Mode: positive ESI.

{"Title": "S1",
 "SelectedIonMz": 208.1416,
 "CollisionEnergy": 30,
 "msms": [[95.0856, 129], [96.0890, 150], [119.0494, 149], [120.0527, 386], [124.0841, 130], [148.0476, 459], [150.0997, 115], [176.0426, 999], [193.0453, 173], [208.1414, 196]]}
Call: Ion formula C13H19O2+; adduct and structure open. The selected precursor is its M+1 isotope peak. The spectrum may be mixed. tR 3.1 min.

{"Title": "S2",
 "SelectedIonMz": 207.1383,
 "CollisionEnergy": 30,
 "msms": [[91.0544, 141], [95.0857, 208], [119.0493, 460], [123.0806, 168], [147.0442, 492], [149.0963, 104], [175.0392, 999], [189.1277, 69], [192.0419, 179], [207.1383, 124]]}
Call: Ion formula C13H19O2+; adduct and structure open. Possibly formed in the source. The spectrum may be mixed. tR 3.1 min.

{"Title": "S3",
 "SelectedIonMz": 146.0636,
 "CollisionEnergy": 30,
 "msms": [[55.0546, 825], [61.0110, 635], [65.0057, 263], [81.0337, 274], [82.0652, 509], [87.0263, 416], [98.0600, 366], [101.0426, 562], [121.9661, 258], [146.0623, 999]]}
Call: C6H12NOS+; most likely C6H11NOS as [M+H]+. No structure assigned. Class: Sulfoxides. tR 3.1 min.
Chance of each structure for C6H11NOS [M+H]+: 5-methylsulfinylpentyl nitrile, C[S+]([O-])CCCCC#N (0.59); something else (0.41)
Assigned peaks: 55.0546 C4H7+ (loss of C2H5NOS); 61.0110 C2H5S+ (loss of C4H7NO); 65.0057 CH5OS+ (loss of C5H7N); 81.0337 C5H5O+ (loss of CH7NS); 82.0652 C5H8N+ (loss of CH4OS); 87.0263 C4H7S+ (loss of C2H5NO); 98.0600 C5H8NO+ (loss of CH4S); 101.0426 C5H9S+ (loss of CH3NO); 146.0623 C6H12NOS+ precursor

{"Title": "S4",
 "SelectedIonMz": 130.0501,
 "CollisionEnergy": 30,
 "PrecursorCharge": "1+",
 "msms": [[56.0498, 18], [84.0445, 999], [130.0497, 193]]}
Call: C5H8NO3+; most likely C5H7NO3 as [M+H]+. No structure assigned. tR 3.1 min.
Chance of each structure for C5H7NO3 [M+H]+: Pyroglutamic acid, O=C1CCC(C(=O)O)N1 (0.15); 2-methylidene-1,3-oxazolidine-4-carboxylic acid, C=C1NC(C(=O)O)CO1 (0.05); 6-oxa-1-azabicyclo[3.1.0]hexane-2-carboxylic acid, O=C(O)C1CCC2ON21 (0.03); something else (0.77)
Assigned peaks: 84.0445 C4H6NO+ (loss of CH2O2); 130.0497 C5H8NO3+ precursor

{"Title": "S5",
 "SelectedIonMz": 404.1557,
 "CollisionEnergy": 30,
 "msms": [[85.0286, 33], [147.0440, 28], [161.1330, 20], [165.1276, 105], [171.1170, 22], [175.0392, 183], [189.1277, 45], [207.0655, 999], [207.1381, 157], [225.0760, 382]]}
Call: Tentatively Sinapic acid O-glucoside, COc1cc(C=CC(=O)O)cc(OC)c1OC1OC(CO)C(O)C(O)C1O or a related isomer (C17H22O10, [M+NH4]+). Class: Organooxygen compounds. tR 3.1 min.
Chance of each structure for C17H22O10 [M+NH4]+: Sinapic acid O-glucoside, COc1cc(C=CC(=O)O)cc(OC)c1OC1OC(CO)C(O)C(O)C1O (0.38); Sinapoylhexoside, COc1cc(C=CC(=O)OC2OC(CO)C(O)C(O)C2O)cc(OC)c1O (0.38); something else (0.24)
Assigned peaks: 165.1276 C11H17O+; 175.0392 C10H7O3+; 189.1277 C13H17O+; 207.0655 C11H11O4+ (loss of C6H15NO6); 207.1381 C13H19O2+ (loss of C4H7NO8); 225.0760 C11H13O5+ (loss of C6H13NO5)

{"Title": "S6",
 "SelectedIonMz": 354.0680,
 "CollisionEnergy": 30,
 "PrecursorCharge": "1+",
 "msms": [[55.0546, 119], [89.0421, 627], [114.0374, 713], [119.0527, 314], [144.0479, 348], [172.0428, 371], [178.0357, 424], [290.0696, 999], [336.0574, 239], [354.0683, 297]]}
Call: Neutral losses: H2O to 336.0574, C6H8O6 to 178.0357. Candidate ion formulas, none certain: C12H20NO7S2+ 0.66. Assuming C12H20NO7S2+: main product ions: 336.0574 C12H18NO6S2+, 290.0696 C11H16NO6S+, 172.0428 C7H10NO2S+, 144.0479 C6H10NOS+, 119.0527 C5H11OS+, 114.0374 C5H8NS+, 89.0421 C4H9S+, 55.0546 C4H7+. tR 3.1 min.

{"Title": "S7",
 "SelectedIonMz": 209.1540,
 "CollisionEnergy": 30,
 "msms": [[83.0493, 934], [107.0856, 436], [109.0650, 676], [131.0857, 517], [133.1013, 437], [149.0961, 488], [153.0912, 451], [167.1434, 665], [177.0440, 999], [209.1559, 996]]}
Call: Neutral losses: C2H2O to 167.1434, C4H8 to 153.0912. By mass alone: 167.1434 C11H19O+, 153.0912 C9H13O2+, 149.0961 C10H13O+, 133.1013 C10H13+, 109.0650 C7H9O+, 107.0856 C8H11+, 83.0493 C5H7O+. tR 3.1 min.

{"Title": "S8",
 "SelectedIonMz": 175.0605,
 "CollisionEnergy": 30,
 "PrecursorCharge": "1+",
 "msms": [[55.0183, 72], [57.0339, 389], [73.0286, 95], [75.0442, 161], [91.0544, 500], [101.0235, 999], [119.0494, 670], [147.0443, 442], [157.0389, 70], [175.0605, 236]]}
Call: Ion formula C7H11O5+; adduct and structure open. tR 3.1 min.

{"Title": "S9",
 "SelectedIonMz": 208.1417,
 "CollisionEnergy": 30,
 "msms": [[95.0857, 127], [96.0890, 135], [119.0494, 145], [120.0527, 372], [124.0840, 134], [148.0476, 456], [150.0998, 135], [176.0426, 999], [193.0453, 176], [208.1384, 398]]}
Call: Ion formula C13H19O2+; adduct and structure open. The selected precursor is its M+1 isotope peak. tR 3.2 min.

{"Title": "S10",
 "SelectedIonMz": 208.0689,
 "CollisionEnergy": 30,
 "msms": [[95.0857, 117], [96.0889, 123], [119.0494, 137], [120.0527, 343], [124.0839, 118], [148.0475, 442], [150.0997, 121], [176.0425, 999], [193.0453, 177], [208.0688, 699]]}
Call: Ion formula C11H11O4+; adduct and structure open. The selected precursor is its M+1 isotope peak. The spectrum may be mixed. tR 3.2 min.

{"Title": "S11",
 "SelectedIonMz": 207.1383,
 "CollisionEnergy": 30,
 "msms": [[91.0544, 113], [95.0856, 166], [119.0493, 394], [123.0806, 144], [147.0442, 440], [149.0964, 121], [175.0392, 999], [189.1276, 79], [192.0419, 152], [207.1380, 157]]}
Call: Ion formula C13H19O2+; adduct and structure open. Possibly formed in the source. The spectrum may be mixed. tR 3.2 min.

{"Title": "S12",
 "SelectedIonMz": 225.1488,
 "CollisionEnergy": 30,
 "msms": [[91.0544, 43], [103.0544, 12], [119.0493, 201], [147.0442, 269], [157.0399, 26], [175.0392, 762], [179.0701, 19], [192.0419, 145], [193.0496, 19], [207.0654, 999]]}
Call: Ion formula C13H21O3+; adduct and structure open. A better scan would help confirm this. Much of the strong signal is not assigned to this ion. The spectrum may be mixed. tR 3.2 min.

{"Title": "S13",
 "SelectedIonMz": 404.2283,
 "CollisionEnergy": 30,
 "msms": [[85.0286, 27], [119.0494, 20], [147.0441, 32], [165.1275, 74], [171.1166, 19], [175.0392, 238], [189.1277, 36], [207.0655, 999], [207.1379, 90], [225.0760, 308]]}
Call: C19H34NO8+; most likely C19H30O8 as [M+NH4]+. No structure assigned. The spectrum may be mixed. tR 3.2 min.
Assigned peaks: 165.1275 C11H17O+; 175.0392 C10H7O3+; 207.0655 C11H11O4+ (loss of C8H23NO4); 207.1379 C13H19O2+ (loss of C6H15NO6)

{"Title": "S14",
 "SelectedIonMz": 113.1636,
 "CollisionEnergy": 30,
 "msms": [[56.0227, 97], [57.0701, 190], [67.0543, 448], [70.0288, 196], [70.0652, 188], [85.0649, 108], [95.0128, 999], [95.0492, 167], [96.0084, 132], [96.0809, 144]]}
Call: Unassigned. tR 3.2 min.

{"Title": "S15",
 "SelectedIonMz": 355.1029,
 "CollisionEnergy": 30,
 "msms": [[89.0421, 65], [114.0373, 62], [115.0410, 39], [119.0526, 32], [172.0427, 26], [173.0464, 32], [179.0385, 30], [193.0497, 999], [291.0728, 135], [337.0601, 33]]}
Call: Tentatively Scopolin, COc1cc2ccc(=O)oc2cc1OC1OC(CO)C(O)C(O)C1O or a related isomer (C16H18O9, [M+H]+). A better scan would help confirm this. tR 3.2 min.
Chance of each structure for C16H18O9 [M+H]+: Scopolin, COc1cc2ccc(=O)oc2cc1OC1OC(CO)C(O)C(O)C1O (0.59); Magnolioside, COc1cc2oc(=O)ccc2cc1OC1OC(CO)C(O)C(O)C1O (0.04); something else (0.37)
Assigned peaks: 193.0497 C10H9O4+ (loss of C6H10O5)

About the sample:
Organism: Arabidopsis thaliana
Acquired on: Thermo Q Exactive HF hybrid Orbitrap
Method: HILIC amide, positive mode
Material: plant tissue
Study: Arabidopsis Nit1 knockout metabolomics
